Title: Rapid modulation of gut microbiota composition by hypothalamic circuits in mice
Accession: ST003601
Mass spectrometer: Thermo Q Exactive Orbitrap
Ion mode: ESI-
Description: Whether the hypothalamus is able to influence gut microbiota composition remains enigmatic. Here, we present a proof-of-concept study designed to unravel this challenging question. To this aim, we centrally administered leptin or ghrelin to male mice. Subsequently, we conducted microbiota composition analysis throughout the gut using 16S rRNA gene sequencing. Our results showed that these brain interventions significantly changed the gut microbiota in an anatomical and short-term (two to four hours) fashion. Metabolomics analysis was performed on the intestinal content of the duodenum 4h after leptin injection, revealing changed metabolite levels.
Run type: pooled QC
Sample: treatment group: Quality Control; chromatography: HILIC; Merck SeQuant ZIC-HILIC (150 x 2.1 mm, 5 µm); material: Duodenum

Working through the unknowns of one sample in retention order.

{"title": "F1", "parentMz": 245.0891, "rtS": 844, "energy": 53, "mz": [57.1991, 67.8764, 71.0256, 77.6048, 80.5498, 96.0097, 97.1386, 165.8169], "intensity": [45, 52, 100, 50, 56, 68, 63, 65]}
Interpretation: Best ion formula, uncertain: C8H13N4O5-. Much of the strong signal is not assigned to this ion.

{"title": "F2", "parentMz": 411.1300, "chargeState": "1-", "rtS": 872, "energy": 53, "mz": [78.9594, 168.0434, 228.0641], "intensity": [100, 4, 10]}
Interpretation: Candidate ion formulas, none certain: C11H29N2O10P2- (67% of fragment height).

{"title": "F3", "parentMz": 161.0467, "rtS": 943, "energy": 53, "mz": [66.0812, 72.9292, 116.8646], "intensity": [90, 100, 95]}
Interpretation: Best ion formula, uncertain: C7H5N4O-. Another ion of the same compound would help confirm this. Much of the strong signal is not assigned to this ion. The spectrum may be mixed.

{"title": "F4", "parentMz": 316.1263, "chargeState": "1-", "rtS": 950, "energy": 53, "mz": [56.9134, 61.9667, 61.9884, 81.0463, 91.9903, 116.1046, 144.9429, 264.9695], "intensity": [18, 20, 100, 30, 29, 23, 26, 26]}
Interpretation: Small ions: 81.0463 C4H5N2-. Candidate ion formulas, none certain: C11H18N5O6- (47% of fragment height).

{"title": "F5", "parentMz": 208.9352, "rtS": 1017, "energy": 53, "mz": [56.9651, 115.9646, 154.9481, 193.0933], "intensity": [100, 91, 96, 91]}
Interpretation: Likely inorganic or metal-containing ion. (p = 0.65)

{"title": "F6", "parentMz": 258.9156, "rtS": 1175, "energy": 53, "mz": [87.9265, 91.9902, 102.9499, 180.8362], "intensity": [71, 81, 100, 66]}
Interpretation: Likely inorganic or metal-containing ion. (p = 0.65)

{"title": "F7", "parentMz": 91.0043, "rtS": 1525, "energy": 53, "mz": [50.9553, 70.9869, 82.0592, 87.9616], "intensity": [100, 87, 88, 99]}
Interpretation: Likely inorganic or metal-containing ion. (p = 0.65)

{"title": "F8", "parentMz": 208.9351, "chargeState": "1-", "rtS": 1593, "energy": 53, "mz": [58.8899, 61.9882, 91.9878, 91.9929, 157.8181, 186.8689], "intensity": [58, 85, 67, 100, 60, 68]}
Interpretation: Likely inorganic or metal-containing ion. (p = 0.65)

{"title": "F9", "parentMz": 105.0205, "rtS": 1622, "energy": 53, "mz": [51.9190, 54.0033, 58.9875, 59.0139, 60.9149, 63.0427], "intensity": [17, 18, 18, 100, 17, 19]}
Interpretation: Losses from the precursor: CH2O2 to 59.0139. Small ions: 59.0139 C2H3O2-.

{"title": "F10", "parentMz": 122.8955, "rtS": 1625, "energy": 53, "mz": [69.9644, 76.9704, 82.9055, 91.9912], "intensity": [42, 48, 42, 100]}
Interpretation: Likely inorganic or metal-containing ion. (p = 0.65)

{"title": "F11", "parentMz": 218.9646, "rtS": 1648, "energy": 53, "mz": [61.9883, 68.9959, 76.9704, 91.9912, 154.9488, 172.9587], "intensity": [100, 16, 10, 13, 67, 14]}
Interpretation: Best ion formula, uncertain: C3H7O7S2-. A better scan would help confirm this. Much of the strong signal is not assigned to this ion.

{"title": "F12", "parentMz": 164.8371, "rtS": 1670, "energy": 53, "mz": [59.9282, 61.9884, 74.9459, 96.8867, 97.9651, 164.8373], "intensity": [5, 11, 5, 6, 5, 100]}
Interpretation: Likely inorganic or metal-containing ion. (p = 0.65)

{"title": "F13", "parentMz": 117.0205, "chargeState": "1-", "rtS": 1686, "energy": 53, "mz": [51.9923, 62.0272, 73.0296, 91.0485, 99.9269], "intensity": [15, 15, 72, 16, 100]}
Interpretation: Losses from the precursor: CO2 to 73.0296. Small ions: 73.0296 C3H5O2-.

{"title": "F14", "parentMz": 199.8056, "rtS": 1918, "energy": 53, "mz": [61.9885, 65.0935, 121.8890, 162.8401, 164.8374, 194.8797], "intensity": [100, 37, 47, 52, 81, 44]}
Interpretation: Likely inorganic or metal-containing ion. (p = 0.80)
